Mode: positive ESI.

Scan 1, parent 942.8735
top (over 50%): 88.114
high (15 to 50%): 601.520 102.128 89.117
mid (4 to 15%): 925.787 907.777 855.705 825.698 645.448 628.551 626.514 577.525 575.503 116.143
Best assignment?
By mass alone: 116.143 C7H18N+, 102.128 C6H16N+, 88.114 C5H14N+. No formula scored well. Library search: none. Observed at 10.1 min.

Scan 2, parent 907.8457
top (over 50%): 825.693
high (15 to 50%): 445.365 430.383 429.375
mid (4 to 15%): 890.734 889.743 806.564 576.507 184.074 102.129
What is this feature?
Ion formula C56H111N2O6+; adduct and structure open. This ion alone may not settle the call. Observed at 10.1 min.

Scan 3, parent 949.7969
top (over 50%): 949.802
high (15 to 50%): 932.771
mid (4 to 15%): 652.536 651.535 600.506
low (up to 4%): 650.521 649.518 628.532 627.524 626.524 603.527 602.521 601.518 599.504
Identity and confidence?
Best ion formula, uncertain: C60H105N2O6+. This ion alone may not settle the call. Confidence 0.76. Observed at 10.1 min.
Peak assignments: 603.527 = C41H67N2O+; 627.524 = C40H69NO4+•; 628.532 = C40H70NO4+; 650.521 = C42H68NO4+; 652.536 = C42H70NO4+; 932.771 = C60H102NO6+ loss of NH3; 949.802 = precursor

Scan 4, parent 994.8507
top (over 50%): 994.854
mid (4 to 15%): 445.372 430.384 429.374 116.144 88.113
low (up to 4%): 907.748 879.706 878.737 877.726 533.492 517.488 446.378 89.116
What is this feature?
By mass alone: 116.144 C7H18N+, 88.113 C5H14N+. No formula scored well. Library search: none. Observed at 10.2 min.

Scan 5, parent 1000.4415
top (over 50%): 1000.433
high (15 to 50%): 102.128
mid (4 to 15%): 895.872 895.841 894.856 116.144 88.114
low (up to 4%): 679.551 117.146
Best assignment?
By mass alone: 116.144 C7H18N+, 102.128 C6H16N+. No formula scored well. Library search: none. Observed at 10.4 min.

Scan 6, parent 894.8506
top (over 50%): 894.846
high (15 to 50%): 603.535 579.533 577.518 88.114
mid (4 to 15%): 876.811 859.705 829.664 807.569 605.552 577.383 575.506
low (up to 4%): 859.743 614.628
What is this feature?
Ion formula C56H112NO6+; adduct and structure open. Observed at 10.6 min.

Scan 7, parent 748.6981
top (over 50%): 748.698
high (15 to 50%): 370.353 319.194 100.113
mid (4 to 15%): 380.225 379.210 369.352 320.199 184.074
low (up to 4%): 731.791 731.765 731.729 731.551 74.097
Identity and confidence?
Best ion formula, uncertain: C51H90NO2+. Observed at 10.7 min.

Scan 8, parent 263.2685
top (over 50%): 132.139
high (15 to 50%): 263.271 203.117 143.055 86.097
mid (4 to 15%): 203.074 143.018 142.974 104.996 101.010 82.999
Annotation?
The ion at 132.139 would be the monomer if this is a proton-bound dimer. By mass alone: 132.139 C7H18NO+. No formula scored well. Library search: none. Observed at 11.0 min.

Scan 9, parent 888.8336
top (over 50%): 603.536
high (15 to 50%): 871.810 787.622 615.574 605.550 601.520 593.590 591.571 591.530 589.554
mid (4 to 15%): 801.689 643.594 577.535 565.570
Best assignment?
Best ion formula, uncertain: C57H110NO5+. Observed at 11.0 min.
Peak assignments: 589.554 = C39H73O3+; 591.571 = C39H75O3+; 593.590 = C39H77O3+; 603.536 = C39H71O4+; 605.550 = C39H73O4+; 615.574 = C41H75O3+; 643.594 = C42H77NO3+•; 871.810 = C57H107O5+ loss of NH3

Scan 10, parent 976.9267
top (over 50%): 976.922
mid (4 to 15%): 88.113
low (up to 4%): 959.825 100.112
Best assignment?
Best ion formula, uncertain: C62H122NO6+. Confidence 0.74. Observed at 11.0 min.

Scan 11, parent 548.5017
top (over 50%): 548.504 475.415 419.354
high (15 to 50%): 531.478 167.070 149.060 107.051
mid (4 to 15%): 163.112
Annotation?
[M+NH4]+ of C35H62O3; probably Irganox 1076, CCCCCCCCCCCCCCCCCCOC(=O)CCc1cc(C(C)(C)C)c(O)c(C(C)(C)C)c1 or a near isomer. Likely class: Fatty Acyls. Confidence 0.87. Observed at 11.7 min.
Peak assignments: 107.051 = C7H7O+; 149.060 = C9H9O2+; 163.112 = C11H15O+; 167.070 = C9H11O3+; 419.354 = C27H47O3+ loss of C8H19N; 475.415 = C31H55O3+ loss of C4H11N; 531.478 = C35H63O3+ loss of NH3; 548.504 = precursor
Candidates for C35H62O3 [M+NH4]+, with the chance of each: Irganox 1076, CCCCCCCCCCCCCCCCCCOC(=O)CCc1cc(C(C)(C)C)c(O)c(C(C)(C)C)c1: 39%; octadecyl 3-(2,3-ditert-butyl-4-hydroxyphenyl)propanoate, CCCCCCCCCCCCCCCCCCOC(=O)CCc1ccc(O)c(C(C)(C)C)c1C(C)(C)C: 3%; other: 58%

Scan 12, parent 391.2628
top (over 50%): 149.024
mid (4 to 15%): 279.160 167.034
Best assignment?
Candidate ion formulas, none certain: C19H39N2O4S+ (71% of fragment height). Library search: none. Observed at 11.9 min.

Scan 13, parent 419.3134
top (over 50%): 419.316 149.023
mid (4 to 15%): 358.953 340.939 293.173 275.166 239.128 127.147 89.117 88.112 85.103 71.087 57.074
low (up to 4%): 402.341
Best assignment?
By mass alone: 127.147 C9H19+, 88.112 C5H14N+. No formula scored well. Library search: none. Observed at 12.6 min.

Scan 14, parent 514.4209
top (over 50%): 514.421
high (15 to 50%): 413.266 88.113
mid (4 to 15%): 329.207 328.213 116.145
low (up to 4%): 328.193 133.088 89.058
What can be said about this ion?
By mass alone: 116.145 C7H18N+, 88.113 C5H14N+. No formula scored well. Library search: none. Observed at 14.0 min.

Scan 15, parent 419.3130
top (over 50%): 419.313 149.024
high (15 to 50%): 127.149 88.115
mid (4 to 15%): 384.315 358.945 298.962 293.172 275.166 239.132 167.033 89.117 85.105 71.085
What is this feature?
Best ion formula, uncertain: C26H43O4+. Likely class: Benzene and substituted derivatives. Confidence 0.73. Observed at 14.7 min.
Peak assignments: 71.085 = C5H11+; 127.149 = C9H19+; 149.024 = C8H5O3+; 275.166 = C17H23O3+ loss of C9H20O; 419.313 = precursor

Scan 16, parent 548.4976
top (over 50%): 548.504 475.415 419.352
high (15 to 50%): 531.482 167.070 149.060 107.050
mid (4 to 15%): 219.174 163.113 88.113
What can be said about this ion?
By mass alone: 163.113 C11H15O+, 107.050 C7H7O+. No formula scored well. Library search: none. Observed at 14.7 min.

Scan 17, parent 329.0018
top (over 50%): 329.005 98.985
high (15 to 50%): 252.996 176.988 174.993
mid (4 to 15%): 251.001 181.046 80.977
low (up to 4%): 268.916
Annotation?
No formula scored well. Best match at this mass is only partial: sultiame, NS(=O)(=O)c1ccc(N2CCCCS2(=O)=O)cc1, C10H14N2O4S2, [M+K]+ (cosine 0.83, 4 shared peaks). Observed at 16.4 min.

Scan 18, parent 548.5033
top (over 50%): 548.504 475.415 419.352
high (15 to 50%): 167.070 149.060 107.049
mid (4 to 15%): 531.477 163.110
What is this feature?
[M+NH4]+ of C35H62O3; probably Irganox 1076, CCCCCCCCCCCCCCCCCCOC(=O)CCc1cc(C(C)(C)C)c(O)c(C(C)(C)C)c1 or a near isomer. Likely class: Fatty Acyls. Confidence 0.87. Observed at 16.6 min.
Peak assignments: 107.049 = C7H7O+; 149.060 = C9H9O2+; 167.070 = C9H11O3+; 419.352 = C27H47O3+ loss of C8H19N; 475.415 = C31H55O3+ loss of C4H11N; 531.477 = C35H63O3+ loss of NH3; 548.504 = precursor
Candidates for C35H62O3 [M+NH4]+, with the chance of each: Irganox 1076, CCCCCCCCCCCCCCCCCCOC(=O)CCc1cc(C(C)(C)C)c(O)c(C(C)(C)C)c1: 39%; octadecyl 3-(2,3-ditert-butyl-4-hydroxyphenyl)propanoate, CCCCCCCCCCCCCCCCCCOC(=O)CCc1ccc(O)c(C(C)(C)C)c1C(C)(C)C: 3%; other: 58%

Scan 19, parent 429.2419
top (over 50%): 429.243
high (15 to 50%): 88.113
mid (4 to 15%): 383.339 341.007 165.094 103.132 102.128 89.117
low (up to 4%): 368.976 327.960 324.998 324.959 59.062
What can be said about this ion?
By mass alone: 102.128 C6H16N+, 88.113 C5H14N+, 59.062 C2H7N2+. No formula scored well. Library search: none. Observed at 16.7 min.

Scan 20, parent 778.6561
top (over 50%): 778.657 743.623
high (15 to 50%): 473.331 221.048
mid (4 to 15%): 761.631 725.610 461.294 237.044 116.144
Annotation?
Precursor loses NH3 to 761.631, H2O + NH3 to 743.623. By mass alone: 116.144 C7H18N+. No formula scored well. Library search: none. Observed at 17.1 min.

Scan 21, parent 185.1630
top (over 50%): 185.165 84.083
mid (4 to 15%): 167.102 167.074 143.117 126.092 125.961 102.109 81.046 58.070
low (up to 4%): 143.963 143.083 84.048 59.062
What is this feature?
No formula scored well. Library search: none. Observed at 17.1 min.

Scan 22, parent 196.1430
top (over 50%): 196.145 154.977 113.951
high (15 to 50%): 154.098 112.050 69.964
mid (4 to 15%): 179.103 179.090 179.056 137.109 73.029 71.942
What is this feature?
By mass alone: 112.050 C4H6N3O+. No formula scored well. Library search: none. Observed at 17.7 min.

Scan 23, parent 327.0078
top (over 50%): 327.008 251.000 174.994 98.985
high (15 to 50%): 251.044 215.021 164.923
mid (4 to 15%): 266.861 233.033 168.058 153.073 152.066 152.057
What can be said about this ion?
Ion C9H19Cl3O4P+, likely [M+H]+ of C9H18Cl3O4P; structure open. Observed at 17.9 min.

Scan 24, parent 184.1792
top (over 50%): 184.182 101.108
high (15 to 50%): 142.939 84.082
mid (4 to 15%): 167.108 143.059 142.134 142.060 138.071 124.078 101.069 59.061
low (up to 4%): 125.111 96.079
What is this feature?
No formula scored well. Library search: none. Observed at 17.9 min.

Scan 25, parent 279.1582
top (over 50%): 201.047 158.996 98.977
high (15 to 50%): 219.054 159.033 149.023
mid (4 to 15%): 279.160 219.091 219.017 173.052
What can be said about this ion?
Likely calcium adduct ion: CaC10H27N2O4+. Confidence 0.73. Observed at 18.0 min.

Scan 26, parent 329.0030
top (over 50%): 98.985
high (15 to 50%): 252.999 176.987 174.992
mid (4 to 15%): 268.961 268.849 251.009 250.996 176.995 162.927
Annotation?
No formula scored well. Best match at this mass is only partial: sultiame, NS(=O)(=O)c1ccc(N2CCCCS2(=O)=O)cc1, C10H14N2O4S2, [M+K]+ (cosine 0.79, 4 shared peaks). Observed at 18.1 min.

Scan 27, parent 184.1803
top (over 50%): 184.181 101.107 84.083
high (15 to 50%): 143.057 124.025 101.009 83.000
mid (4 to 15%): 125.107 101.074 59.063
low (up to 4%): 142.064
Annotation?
Best ion formula, uncertain: C10H22N3+. The call may need more than this one scan. Observed at 19.4 min.

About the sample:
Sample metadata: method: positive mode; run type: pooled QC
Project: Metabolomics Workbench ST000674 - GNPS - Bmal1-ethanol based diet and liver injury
Keywords: Metabolomics Workbench, ST000674, MS analysis
